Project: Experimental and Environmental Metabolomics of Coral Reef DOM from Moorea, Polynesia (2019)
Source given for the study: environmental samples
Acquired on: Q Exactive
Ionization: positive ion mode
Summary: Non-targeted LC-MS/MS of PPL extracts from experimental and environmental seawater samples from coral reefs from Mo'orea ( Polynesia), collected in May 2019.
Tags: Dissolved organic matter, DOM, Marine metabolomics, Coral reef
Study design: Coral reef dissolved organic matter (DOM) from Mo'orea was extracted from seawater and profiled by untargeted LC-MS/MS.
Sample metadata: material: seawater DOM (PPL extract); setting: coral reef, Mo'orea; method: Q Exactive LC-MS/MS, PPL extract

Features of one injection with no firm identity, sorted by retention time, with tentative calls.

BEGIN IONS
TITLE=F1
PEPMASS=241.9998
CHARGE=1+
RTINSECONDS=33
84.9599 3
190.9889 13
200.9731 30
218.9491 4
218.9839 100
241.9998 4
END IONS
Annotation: Likely inorganic or metal-containing ion.

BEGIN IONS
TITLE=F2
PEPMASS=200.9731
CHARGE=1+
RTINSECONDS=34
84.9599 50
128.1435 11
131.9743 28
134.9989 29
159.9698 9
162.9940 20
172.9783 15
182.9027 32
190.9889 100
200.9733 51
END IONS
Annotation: Probably not a sample metabolite as such: calcium adduct ion, CaC8H3NO3+.

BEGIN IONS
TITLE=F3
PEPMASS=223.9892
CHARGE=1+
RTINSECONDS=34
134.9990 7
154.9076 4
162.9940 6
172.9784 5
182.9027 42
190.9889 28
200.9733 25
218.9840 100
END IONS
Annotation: Likely inorganic or metal-containing ion.

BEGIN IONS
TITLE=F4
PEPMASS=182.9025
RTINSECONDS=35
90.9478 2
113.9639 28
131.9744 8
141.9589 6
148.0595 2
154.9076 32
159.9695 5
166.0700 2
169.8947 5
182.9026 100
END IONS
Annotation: Likely inorganic or metal-containing ion.

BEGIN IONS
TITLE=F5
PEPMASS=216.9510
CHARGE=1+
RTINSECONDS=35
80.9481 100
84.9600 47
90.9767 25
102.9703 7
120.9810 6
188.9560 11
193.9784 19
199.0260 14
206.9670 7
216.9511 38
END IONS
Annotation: Likely inorganic or metal-containing ion.

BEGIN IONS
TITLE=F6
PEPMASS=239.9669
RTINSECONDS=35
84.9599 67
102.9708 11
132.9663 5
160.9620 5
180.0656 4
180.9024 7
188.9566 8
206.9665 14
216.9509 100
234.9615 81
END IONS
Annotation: Likely inorganic or metal-containing ion.

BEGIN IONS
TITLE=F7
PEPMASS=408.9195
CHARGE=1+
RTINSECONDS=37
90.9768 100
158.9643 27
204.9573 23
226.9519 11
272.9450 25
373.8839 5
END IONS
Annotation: Likely inorganic or metal-containing ion.

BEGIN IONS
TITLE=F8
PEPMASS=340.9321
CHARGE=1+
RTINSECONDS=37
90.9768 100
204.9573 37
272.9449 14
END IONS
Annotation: Likely inorganic or metal-containing ion.

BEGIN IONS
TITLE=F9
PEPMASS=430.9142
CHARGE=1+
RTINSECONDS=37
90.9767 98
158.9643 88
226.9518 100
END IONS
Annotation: Probably not a sample metabolite as such: salt cluster ion, C6H6O12Na7+.

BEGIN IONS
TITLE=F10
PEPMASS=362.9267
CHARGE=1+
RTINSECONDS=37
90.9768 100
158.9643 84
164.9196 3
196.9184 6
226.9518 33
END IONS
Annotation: Probably not a sample metabolite as such: salt cluster ion, C5H5O10Na6+.

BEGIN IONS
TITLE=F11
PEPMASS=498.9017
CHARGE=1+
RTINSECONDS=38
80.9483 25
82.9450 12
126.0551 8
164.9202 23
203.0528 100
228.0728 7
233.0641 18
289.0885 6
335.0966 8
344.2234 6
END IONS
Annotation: Likely inorganic or metal-containing ion. A better scan would help confirm this.

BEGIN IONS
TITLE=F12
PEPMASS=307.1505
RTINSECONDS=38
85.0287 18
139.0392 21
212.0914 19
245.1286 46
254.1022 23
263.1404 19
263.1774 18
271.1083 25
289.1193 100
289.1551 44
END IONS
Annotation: Tentative composition C12H23N2O7+. This spectrum alone may not be enough to confirm it.

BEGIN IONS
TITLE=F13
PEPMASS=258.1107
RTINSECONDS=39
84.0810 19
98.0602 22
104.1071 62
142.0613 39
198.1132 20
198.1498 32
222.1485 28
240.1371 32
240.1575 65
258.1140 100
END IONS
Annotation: The ion is C8H21NO6P+. A better scan would help confirm this.

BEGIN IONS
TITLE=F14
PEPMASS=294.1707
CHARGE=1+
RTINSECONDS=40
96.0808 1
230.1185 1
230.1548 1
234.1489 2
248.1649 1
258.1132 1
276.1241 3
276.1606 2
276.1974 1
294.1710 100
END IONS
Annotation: The ion is C16H24NO4+. A better scan would help confirm this.
Peak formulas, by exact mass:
- m/z 294.1710 C16H24NO4+ precursor
- m/z 276.1606 C16H22NO3+ (H2O lost)
- m/z 248.1649 C15H22NO2+ (CH2O2 lost)
- m/z 234.1489 C14H20NO2+ (C2H4O2 lost)
- m/z 230.1548 C15H20NO+ (CH2O2 + H2O lost)
- m/z 230.1185 C14H16NO2+ (C2H8O2 lost)
- m/z 96.0808 C6H10N+ (C10H14O4 lost)

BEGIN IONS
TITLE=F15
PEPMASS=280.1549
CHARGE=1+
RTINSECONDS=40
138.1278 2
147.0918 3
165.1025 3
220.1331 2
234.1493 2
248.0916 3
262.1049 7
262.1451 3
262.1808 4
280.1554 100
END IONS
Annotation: The ion is C15H22NO4+. A better scan would help confirm this.
Peak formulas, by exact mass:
- m/z 280.1554 C15H22NO4+ precursor
- m/z 234.1493 C14H20NO2+ (CH2O2 lost)
- m/z 220.1331 C13H18NO2+ (C2H4O2 lost)
- m/z 138.1278 C9H16N+ (C6H6O4 lost)
